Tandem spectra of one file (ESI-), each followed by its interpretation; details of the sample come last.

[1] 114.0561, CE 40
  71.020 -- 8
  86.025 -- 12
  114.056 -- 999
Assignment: Composition C5H8NO2-; not identified further. A better scan would help confirm this. It comes off at 585 s.
Peak formulas, by exact mass: 86.025 C3H4NO2- (loss of C2H4) | 114.056 C5H8NO2- precursor

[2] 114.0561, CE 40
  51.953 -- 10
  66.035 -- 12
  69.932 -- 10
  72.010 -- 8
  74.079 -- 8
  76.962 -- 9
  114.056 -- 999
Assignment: Ion C5H8NO2-, likely [M-H]- of C5H9NO2; structure open. It comes off at 620 s.

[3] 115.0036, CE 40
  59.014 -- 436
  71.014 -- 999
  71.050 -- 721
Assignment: [M-H]- of C4H4O4; a weak lead is Fumaric acid, O=C(O)C=CC(=O)O or something close to it. The spectrum may be mixed. It comes off at 568 s.
Peak formulas, by exact mass: 59.014 C2H3O2- (loss of C2O2) | 71.014 C3H3O2- (loss of CO2)
Candidates for C4H4O4 [M-H]-, with the chance of each: Fumaric acid, O=C(O)C=CC(=O)O, p=0.33 | something else, p=0.67

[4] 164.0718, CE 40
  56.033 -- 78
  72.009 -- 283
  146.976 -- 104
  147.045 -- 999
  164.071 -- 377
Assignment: Ion C9H10NO2-, likely [M-H]- of C9H11NO2; structure open. It comes off at 613 s.
Peak formulas, by exact mass: 72.009 C2H2NO2- (loss of C7H8) | 147.045 C9H7O2- (loss of NH3) | 164.071 C9H10NO2- precursor
Candidates for C9H11NO2 [M-H]-, with the chance of each: Phenylalanine, NC(Cc1ccccc1)C(=O)O, p=0.12 | something else, p=0.88

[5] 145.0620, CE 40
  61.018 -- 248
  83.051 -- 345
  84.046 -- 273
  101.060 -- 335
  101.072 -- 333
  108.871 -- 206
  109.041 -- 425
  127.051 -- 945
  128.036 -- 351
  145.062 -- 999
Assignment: [M-H]- of C5H10N2O3, probably Glutamine, NC(=O)CCC(N)C(=O)O. It comes off at 626 s.
Peak formulas, by exact mass: 84.046 C4H6NO- (loss of CH3NO2) | 101.072 C4H9N2O- (loss of CO2) | 109.041 C5H5N2O- (loss of 2 H2O) | 127.051 C5H7N2O2- (loss of H2O) | 128.036 C5H6NO3- (loss of NH3) | 145.062 C5H9N2O3- precursor
Candidates for C5H10N2O3 [M-H]-, with the chance of each: Glutamine, NC(=O)CCC(N)C(=O)O, p=0.81 | something else, p=0.19

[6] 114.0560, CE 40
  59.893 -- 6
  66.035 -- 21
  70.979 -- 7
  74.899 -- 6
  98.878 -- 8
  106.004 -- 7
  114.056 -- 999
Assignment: Ion C5H8NO2-, likely [M-H]- of C5H9NO2; structure open. It comes off at 631 s.

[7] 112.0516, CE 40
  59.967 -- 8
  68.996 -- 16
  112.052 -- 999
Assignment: Tentative composition C4H6N3O-. A better scan would help confirm this. It comes off at 595 s.

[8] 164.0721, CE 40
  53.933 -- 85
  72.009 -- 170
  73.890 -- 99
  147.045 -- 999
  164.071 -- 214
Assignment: Ion C9H10NO2-, likely [M-H]- of C9H11NO2; structure open. A better scan would help confirm this. It comes off at 641 s.
Peak formulas, by exact mass: 72.009 C2H2NO2- (loss of C7H8) | 147.045 C9H7O2- (loss of NH3) | 164.071 C9H10NO2- precursor
Candidates for C9H11NO2 [M-H]-, with the chance of each: Phenylalanine, NC(Cc1ccccc1)C(=O)O, p=0.11 | something else, p=0.89

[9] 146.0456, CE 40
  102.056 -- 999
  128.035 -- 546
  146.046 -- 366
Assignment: [M-H]- of C5H9NO4, probably glutamic acid, NC(CCC(=O)O)C(=O)O. It comes off at 639 s.
Peak formulas, by exact mass: 102.056 C4H8NO2- (loss of CO2) | 128.035 C5H6NO3- (loss of H2O) | 146.046 C5H8NO4- precursor
Candidates for C5H9NO4 [M-H]-, with the chance of each: glutamic acid, NC(CCC(=O)O)C(=O)O, p=0.87 | something else, p=0.13

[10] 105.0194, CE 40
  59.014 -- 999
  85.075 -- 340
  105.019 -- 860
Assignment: Composition C3H5O4-; not identified further. A better scan would help confirm this. It comes off at 640 s.
Peak formulas, by exact mass: 59.014 C2H3O2- (loss of CH2O2) | 105.019 C3H5O4- precursor

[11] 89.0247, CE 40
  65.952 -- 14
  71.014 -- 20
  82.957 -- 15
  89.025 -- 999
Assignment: Tentative composition C3H5O3-. It comes off at 650 s.

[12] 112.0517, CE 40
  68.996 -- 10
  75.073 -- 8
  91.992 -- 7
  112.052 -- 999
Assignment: Tentative composition C4H6N3O-. It comes off at 607 s.

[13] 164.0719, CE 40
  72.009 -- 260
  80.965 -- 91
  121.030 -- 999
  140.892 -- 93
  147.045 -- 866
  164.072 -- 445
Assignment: Likely Phenylalanine, NC(Cc1ccccc1)C(=O)O or a close isomer (C9H11NO2, [M-H]-). It comes off at 570 s.
Peak formulas, by exact mass: 72.009 C2H2NO2- (loss of C7H8) | 121.030 C7H5O2- (loss of C2H5N) | 147.045 C9H7O2- (loss of NH3) | 164.072 C9H10NO2- precursor
Candidates for C9H11NO2 [M-H]-, with the chance of each: Phenylalanine, NC(Cc1ccccc1)C(=O)O, p=0.47 | something else, p=0.53

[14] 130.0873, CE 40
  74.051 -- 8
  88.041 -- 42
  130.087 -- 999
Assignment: Composition C6H12NO2-; not identified further. A better scan would help confirm this. It comes off at 606 s.
Peak formulas, by exact mass: 88.041 C3H6NO2- (loss of C3H6) | 130.087 C6H12NO2- precursor

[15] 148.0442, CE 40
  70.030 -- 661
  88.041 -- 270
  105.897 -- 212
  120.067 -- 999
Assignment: Composition C5H10NO2S-; not identified further. It comes off at 588 s.

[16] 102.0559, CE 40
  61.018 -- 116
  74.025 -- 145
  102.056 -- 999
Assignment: Tentative composition C4H8NO2-. A better scan would help confirm this. It comes off at 567 s.
Peak formulas, by exact mass: 74.025 C2H4NO2- (loss of C2H4) | 102.056 C4H8NO2- precursor

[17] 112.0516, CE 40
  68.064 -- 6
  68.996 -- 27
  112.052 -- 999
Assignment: Tentative composition C4H6N3O-. A better scan would help confirm this. It comes off at 572 s.

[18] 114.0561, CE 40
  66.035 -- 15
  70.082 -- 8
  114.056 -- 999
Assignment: Ion C5H8NO2-, likely [M-H]- of C5H9NO2; structure open. A better scan would help confirm this. It comes off at 573 s.
Peak formulas, by exact mass: 66.035 C4H4N- (loss of CH4O2) | 114.056 C5H8NO2- precursor
Candidates for C5H9NO2 [M-H]-, with the chance of each: N-Methyldiacetamide, CC(=O)N(C)C(C)=O, p=0.12 | 2-(prop-1-en-2-ylamino)acetic acid, C=C(C)NCC(=O)O, p=0.08 | N-hydroxy-N-prop-1-en-2-ylacetamide, C=C(C)N(O)C(C)=O, p=0.03 | N-(2-oxopropyl)acetamide, CC(=O)CNC(C)=O, p=0.03 | something else, p=0.74

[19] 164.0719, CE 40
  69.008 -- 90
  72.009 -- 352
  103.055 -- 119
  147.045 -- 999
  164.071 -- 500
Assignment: [M-H]- of C9H11NO2; best candidate, uncertain: Phenylalanine, NC(Cc1ccccc1)C(=O)O. It comes off at 581 s.
Peak formulas, by exact mass: 72.009 C2H2NO2- (loss of C7H8) | 103.055 C8H7- (loss of CH3NO2) | 147.045 C9H7O2- (loss of NH3) | 164.071 C9H10NO2- precursor
Candidates for C9H11NO2 [M-H]-, with the chance of each: Phenylalanine, NC(Cc1ccccc1)C(=O)O, p=0.66 | something else, p=0.34

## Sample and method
Species: Homo sapiens
MS platform: Thermo Q Exactive Plus Orbitrap
Clinical group: glioblastoma
Material: peripheral blood myeloid cells
Sample metadata: treatment: PBMC; chromatography: HILIC; Water''s Xbridge amide (100 x 3mm, 3.5 um)
Study: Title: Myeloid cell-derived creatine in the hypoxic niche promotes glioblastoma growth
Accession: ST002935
